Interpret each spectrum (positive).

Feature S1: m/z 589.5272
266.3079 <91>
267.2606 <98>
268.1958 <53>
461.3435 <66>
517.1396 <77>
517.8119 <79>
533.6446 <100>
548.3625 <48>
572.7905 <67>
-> Tentative composition C37H69N2O3+. This ion alone may not settle the call. RT = 3723 s

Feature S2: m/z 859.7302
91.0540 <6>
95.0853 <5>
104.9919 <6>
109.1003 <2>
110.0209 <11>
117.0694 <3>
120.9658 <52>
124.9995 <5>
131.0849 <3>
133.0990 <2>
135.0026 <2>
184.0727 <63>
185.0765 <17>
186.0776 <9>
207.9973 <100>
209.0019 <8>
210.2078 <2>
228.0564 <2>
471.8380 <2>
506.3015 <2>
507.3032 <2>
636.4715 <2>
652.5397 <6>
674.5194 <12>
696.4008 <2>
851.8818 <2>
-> Low-mass fragments fit 95.0853 C7H11+, 91.0540 C7H7+. No formula scored well. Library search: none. RT = 3711 s

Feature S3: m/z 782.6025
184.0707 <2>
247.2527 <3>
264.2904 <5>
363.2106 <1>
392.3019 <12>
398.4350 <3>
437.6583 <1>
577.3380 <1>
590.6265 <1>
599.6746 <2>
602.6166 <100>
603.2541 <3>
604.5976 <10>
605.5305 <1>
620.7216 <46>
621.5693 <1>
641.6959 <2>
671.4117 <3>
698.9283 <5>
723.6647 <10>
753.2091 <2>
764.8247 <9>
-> Tentative composition C45H85NO7P+. This scan alone may not settle the call. RT = 3693 s

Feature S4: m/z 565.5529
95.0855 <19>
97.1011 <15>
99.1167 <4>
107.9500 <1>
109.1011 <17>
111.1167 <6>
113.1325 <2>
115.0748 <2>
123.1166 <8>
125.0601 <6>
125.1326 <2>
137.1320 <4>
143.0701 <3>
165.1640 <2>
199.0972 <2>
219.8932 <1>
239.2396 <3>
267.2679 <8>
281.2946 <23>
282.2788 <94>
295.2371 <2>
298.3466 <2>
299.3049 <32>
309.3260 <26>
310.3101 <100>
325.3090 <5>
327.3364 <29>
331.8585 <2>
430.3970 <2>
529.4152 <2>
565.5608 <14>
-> Low-mass fragments fit 125.0601 C7H9O2+, 123.1166 C9H15+, 111.1167 C8H15+, 109.1011 C8H13+, 97.1011 C7H13+, 95.0855 C7H11+. No formula scored well. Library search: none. RT = 3685 s

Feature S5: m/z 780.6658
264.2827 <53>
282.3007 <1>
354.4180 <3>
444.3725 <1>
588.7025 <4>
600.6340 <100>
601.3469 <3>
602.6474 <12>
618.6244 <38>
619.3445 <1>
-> Composition C47H90NO7+; not identified further. This scan alone may not settle the call. RT = 3737 s

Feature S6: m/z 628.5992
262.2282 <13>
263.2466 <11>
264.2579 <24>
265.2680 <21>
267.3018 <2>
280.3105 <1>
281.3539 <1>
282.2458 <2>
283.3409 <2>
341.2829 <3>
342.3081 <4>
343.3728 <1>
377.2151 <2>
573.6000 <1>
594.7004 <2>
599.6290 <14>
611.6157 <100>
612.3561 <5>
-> Composition C42H78NO2+; not identified further. This scan alone may not settle the call. Some main peaks are unassigned, so the spectrum may be mixed. RT = 3731 s

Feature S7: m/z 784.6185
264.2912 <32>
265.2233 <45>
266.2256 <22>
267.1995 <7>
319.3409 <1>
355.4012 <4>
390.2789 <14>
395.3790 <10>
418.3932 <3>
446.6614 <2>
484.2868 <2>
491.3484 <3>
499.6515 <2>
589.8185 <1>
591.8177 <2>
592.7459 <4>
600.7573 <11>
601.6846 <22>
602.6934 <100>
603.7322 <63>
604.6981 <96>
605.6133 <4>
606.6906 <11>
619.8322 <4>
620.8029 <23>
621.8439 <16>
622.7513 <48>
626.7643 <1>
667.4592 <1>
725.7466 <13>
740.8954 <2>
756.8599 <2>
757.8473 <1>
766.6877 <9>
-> Composition C45H87NO7P+; not identified further. This scan alone may not settle the call. Some main peaks are unassigned, so the spectrum may be mixed. RT = 3745 s

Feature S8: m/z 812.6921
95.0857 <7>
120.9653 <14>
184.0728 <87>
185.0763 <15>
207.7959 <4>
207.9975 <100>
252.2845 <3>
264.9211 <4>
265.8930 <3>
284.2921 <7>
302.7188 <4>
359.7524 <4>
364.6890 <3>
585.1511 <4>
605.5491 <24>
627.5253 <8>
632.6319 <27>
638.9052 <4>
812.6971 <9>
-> Neutral losses: C6H12O6 to 632.6319. Low-mass fragments fit 95.0857 C7H11+. No formula scored well. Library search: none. RT = 3720 s

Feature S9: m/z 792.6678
184.0729 <1>
250.2524 <11> "C17H32N+"
252.2681 <2>
262.2526 <100> "C18H32N+"
264.2681 <15> "C18H34N+"
280.2629 <11> "C18H34NO+"
282.2788 <1>
368.3882 <3>
600.6082 <1>
612.6070 <3>
614.6225 <4> "C42H80NO+"
630.6172 <4>
792.6765 <1> "C48H90NO7+ precursor"
-> Tentatively the lipid HexCer 42:2;O2 (C48H91NO8, [M+H-H2O]+). Estimated probability 0.61. RT = 3705 s

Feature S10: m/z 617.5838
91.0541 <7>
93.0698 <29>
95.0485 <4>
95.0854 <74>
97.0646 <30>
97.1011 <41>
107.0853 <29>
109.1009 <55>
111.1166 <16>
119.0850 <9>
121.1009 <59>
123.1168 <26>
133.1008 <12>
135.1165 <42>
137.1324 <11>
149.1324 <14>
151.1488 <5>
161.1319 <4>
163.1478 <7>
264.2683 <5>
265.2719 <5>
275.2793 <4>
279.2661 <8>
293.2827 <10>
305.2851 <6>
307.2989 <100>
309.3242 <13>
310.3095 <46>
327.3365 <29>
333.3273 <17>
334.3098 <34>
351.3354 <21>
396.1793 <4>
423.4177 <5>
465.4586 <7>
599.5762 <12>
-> Neutral losses: H2O to 599.5762. Ranked ion formulas (unconfirmed): C41H77O3+, score 0.90. The first would be C41H76O3 as [M+H]+. Assuming C41H77O3+: peaks explained: 599.5762 C41H75O2+, 423.4177 C28H55O2+, 307.2989 C21H39O+, 293.2827 C20H37O+, 163.1478 C12H19+, 161.1319 C12H17+, 149.1324 C11H17+, 137.1324 C10H17+, 135.1165 C10H15+, 133.1008 C10H13+, 123.1168 C9H15+, 121.1009 C9H13+, 119.0850 C9H11+, 111.1166 C8H15+, 109.1009 C8H13+, 107.0853 C8H11+, 97.1011 C7H13+, 97.0646 C6H9O+, 95.0854 C7H11+, 93.0698 C7H9+, 91.0541 C7H7+. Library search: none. RT = 3752 s

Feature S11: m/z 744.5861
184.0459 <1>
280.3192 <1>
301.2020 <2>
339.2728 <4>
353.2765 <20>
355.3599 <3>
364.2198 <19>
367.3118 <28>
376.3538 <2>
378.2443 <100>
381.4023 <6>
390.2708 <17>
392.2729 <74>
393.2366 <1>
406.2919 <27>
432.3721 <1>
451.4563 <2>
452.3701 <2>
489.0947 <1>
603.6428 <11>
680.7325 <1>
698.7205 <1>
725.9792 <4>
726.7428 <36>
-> Tentative composition C42H83NO7P+. This scan alone may not settle the call. RT = 3681 s

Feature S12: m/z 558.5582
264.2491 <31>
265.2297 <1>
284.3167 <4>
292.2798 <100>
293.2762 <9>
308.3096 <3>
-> Composition C38H72NO+; not identified further. This scan alone may not settle the call. RT = 3688 s

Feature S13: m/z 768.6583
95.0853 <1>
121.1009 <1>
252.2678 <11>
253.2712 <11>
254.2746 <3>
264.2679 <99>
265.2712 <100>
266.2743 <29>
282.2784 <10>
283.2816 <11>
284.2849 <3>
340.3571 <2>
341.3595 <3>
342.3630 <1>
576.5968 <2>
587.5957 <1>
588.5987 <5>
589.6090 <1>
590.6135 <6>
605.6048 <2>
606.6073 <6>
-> Tentative composition C46H88NO7+. What was isolated is the M+2 isotope of that ion. RT = 3674 s

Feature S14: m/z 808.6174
384.4264 <2>
392.3869 <4> "C26H50NO+"
393.0345 <1>
417.3763 <2>
616.7968 <2>
628.6350 <100> "C43H82NO+"
629.3754 <2>
630.7888 <10>
646.6238 <64>
790.6644 <3>
-> Tentative composition C47H87NO7P+. This scan alone may not settle the call. Estimated probability 0.70. RT = 3697 s

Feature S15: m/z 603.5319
91.0540 <3>
93.0697 <16> "C7H9+"
95.0854 <60> "C7H11+"
97.0647 <2>
97.1010 <27> "C7H13+"
99.0802 <3>
107.0854 <14> "C8H11+"
109.1010 <36> "C8H13+"
111.0802 <4> "C7H11O+"
111.1167 <10> "C8H15+"
119.0851 <3>
121.1009 <37> "C9H13+"
123.1166 <13> "C9H15+"
133.1011 <3>
135.1165 <30> "C10H15+"
137.1320 <4>
139.1112 <3>
147.1166 <2>
149.1322 <12> "C11H17+"
151.1479 <4>
153.1269 <3>
163.1478 <6> "C12H19+"
165.1632 <3>
175.1481 <3>
177.1634 <3>
189.1626 <3>
203.1789 <5> "C15H23+"
247.2414 <7> "C18H31+"
252.2679 <12>
253.2712 <6>
264.2680 <100>
265.2711 <61>
269.2259 <4>
282.2784 <18>
283.2822 <9>
287.2363 <8> "C20H31O+"
-> Tentative composition C39H71O4+. This scan alone may not settle the call. Estimated probability 0.75. RT = 3695 s

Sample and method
Source: Mus musculus
Acquired on: LTQ Orbitrap Velos
Strain: C57BL/6J
Material: brain cortex
Extract: MPLEx chloroform/methanol, lipid phase
Method: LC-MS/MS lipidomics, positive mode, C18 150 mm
Time: 6 days
Treatment: mock (PBS)
Data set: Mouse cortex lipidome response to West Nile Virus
Tags: omics, lipidomics, WNV
